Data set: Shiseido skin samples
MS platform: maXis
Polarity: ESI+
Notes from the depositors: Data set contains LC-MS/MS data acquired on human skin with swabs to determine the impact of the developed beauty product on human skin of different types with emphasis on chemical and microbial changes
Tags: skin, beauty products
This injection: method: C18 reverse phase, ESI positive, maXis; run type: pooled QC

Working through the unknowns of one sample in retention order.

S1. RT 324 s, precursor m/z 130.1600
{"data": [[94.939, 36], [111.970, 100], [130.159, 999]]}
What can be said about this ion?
Tentative composition C8H20N+. A better scan would help confirm this.

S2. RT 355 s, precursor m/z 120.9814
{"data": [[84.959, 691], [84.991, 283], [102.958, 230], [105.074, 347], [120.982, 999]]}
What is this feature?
Likely calcium adduct ion: CaCH5O4+. A better scan would help confirm this. (p = 0.80)

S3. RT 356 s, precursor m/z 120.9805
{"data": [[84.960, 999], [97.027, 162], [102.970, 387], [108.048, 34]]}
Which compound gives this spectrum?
Likely calcium adduct ion: CaCH5O4+. A better scan would help confirm this. (p = 0.80)
